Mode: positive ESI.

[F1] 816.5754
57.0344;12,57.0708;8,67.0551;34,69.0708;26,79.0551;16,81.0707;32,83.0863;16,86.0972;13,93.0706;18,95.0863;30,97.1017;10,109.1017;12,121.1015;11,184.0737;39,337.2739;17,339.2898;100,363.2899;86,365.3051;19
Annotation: Best ion formula, uncertain: C44H83NO10P+. Estimated probability 0.88. Elutes at 4.5 min. Energy setting: 40.
Peak assignments: 57.0344 C3H5O+; 57.0708 C4H9+; 67.0551 C5H7+; 69.0708 C5H9+; 79.0551 C6H7+; 81.0707 C6H9+; 83.0863 C6H11+; 86.0972 C5H12N+; 93.0706 C7H9+; 95.0863 C7H11+; 97.1017 C7H13+; 109.1017 C8H13+; 121.1015 C9H13+; 184.0737 C5H15NO4P+

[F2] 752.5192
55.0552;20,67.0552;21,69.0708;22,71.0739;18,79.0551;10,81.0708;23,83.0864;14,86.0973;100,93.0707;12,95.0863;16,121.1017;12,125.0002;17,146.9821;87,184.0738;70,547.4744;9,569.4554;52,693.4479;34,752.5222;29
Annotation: Likely formula C40H76NO8P ([M+Na]+, ion C40H76NNaO8P+). Class: Glycerophospholipids. Estimated probability 0.82. Elutes at 4.6 min. Energy setting: 40.
Peak assignments: 55.0552 C4H7+; 67.0552 C5H7+; 69.0708 C5H9+; 79.0551 C6H7+; 81.0708 C6H9+; 83.0864 C6H11+; 86.0973 C5H12N+; 93.0707 C7H9+; 95.0863 C7H11+; 121.1017 C9H13+; 146.9821 C2H5NaO4P+; 752.5222 C40H76NNaO8P+ precursor

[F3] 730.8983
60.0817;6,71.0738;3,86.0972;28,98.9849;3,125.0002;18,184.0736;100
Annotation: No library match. No formula scored well. By mass alone: 86.0972 C5H12N+, 60.0817 C3H10N+. The spectrum may be mixed. Elutes at 4.6 min. Energy setting: 40.

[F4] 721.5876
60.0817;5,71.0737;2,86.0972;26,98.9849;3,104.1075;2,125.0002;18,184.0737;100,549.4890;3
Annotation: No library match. Ranked ion formulas (unconfirmed): C39H82N2O7P+ (score 0.11, explains 100%). By mass alone: 86.0972 C5H12N+, 60.0817 C3H10N+. Elutes at 4.6 min. Energy setting: 40.

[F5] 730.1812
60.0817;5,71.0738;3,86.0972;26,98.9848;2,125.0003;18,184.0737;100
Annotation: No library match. Ranked ion formulas (unconfirmed): C28H37NNaO20+ (score 0.08, explains 100%). By mass alone: 86.0972 C5H12N+, 60.0817 C3H10N+. The spectrum may be mixed. Elutes at 4.6 min. Energy setting: 40.

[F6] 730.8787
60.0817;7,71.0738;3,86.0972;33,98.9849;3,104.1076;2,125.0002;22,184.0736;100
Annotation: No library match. No formula scored well. By mass alone: 86.0972 C5H12N+, 60.0817 C3H10N+. The spectrum may be mixed. Elutes at 4.6 min. Energy setting: 40.

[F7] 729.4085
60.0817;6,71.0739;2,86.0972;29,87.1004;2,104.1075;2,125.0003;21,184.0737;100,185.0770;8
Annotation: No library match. No formula scored well. By mass alone: 86.0972 C5H12N+, 60.0817 C3H10N+. Elutes at 4.6 min. Energy setting: 40.

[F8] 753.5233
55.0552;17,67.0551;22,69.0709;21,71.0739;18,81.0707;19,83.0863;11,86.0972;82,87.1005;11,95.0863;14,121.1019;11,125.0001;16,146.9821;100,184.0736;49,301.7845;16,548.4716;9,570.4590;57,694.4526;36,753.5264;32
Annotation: Likely the lipid PC 32:2 (C40H76NO8P, [M+Na]+). What was isolated is the M+1 isotope of that ion. Estimated probability 0.77. Elutes at 4.6 min. Energy setting: 40.

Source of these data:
Organism or sample type: Homo sapiens; Rickettsia parkeri
MS platform: Thermo Q Exactive HF hybrid Orbitrap
Treatment: Rickettsia parkeri infection
Material: A549 cells
Time: 4 days
Strain: A549
Data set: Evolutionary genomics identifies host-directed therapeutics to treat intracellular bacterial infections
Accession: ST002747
